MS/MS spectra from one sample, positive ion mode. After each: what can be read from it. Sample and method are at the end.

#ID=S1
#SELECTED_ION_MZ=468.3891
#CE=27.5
57.0707/100 <C4H9+>
71.0862/74 <C5H11+>
85.1017/65 <C6H13+>
89.0602/52
98.9845/12
133.0858/53
155.0101/11
177.1119/11
239.1485/24 <C10H23O6+>
314.2766/23
//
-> Tentatively Hexaethylene glycol monododecyl ether, CCCCCCCCCCCCOCCOCCOCCOCCOCCOCCO or a related isomer (C24H50O7, [M+NH4]+).
Candidates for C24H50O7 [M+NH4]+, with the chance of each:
- Hexaethylene glycol monododecyl ether, CCCCCCCCCCCCOCCOCCOCCOCCOCCOCCO (0.54)
- not listed (0.46)

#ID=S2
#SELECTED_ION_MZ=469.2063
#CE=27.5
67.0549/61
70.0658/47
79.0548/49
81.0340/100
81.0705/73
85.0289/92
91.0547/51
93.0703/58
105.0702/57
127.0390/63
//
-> Small ions: 127.0390 C6H7O3+, 105.0702 C8H9+, 93.0703 C7H9+, 91.0547 C7H7+, 85.0289 C4H5O2+, 81.0705 C6H9+, 81.0340 C5H5O+, 79.0548 C6H7+. No confident formula. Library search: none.

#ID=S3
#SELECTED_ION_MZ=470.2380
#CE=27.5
67.0549/7 <C5H7+>
109.1014/16 <C8H13+>
148.1118/10 <C10H14N+>
174.1274/7 <C12H16N+>
218.1534/11 <C14H20NO+>
220.1329/12 <C13H18NO2+>
245.0504/12
290.1744/74 <C17H24NO3+>
308.1850/53 <C17H26NO4+>
470.2379/100 <C23H36NO9+ precursor>
//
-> Tentative composition C23H36NO9+.

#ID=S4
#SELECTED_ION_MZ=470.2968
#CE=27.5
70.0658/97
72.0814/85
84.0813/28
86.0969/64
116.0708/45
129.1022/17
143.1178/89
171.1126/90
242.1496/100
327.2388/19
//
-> Small ions: 171.1126 C8H15N2O2+, 143.1178 C7H15N2O+, 129.1022 C6H13N2O+, 116.0708 C5H10NO2+, 86.0969 C5H12N+, 84.0813 C5H10N+, 72.0814 C4H10N+. No confident formula. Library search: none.

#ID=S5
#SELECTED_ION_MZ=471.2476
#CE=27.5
55.0551/16 <C4H7+>
67.0550/29 <C5H7+>
69.0706/18 <C5H9+>
79.0548/10 <C6H7+>
81.0704/33 <C6H9+>
95.0859/23 <C7H11+>
134.9817/100 <CH5NaO4P+>
337.2730/44 <C21H37O3+>
359.2549/12 <C21H36NaO3+>
471.2480/89 <C22H41NaO7P+ precursor>
//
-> Tentatively CCCCCC=CCC=CCCCCCCCC(=O)OCC(O)COP(=O)(O)OC or a related isomer (C22H41O7P, [M+Na]+). Class: Glycerophospholipids.
Candidates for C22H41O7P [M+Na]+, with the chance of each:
- CCCCCC=CCC=CCCCCCCCC(=O)OCC(O)COP(=O)(O)OC (0.57)
- CCCCCC=CCC=CCCCCCCCC(=O)OC(CO)COP(=O)(O)OC (in silico) (0.04)
- not listed (0.39)

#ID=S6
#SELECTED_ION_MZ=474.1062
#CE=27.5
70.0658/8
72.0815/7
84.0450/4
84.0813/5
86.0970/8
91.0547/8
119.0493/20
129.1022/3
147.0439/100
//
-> Small ions: 91.0547 C7H7+, 86.0970 C5H12N+, 84.0813 C5H10N+. No confident formula. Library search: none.

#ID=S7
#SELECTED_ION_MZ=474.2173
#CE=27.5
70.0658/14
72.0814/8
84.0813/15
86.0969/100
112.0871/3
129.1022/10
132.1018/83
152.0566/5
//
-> Candidate ion formulas, none certain: C31H28N3O2+ (score 0.50, explains 86%). The first would be C31H27N3O2 as [M+H]+. Under C31H28N3O2+: fragment formulas: 132.1018 C6H14NO2+, 129.1022 C6H13N2O+, 86.0969 C5H12N+, 84.0813 C5H10N+, 72.0814 C4H10N+, 70.0658 C4H8N+. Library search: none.

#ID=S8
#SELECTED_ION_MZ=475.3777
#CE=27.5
67.0550/56 <C5H7+>
81.0705/100 <C6H9+>
91.0547/28 <C7H7+>
93.0702/29 <C7H9+>
95.0860/87 <C7H11+>
105.0702/29 <C8H9+>
107.0854/33 <C8H11+>
119.0857/31 <C9H11+>
133.1011/26 <C10H13+>
161.1324/37 <C12H17+>
//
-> Tentative composition C30H51O4+.

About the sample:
Species named by the depositors: Polygonatum cyrtonema
Instrument: Q Exactive
Study: Reference metabolome of Polygonatum cyrtonema, several tissues, redundant spectra removed
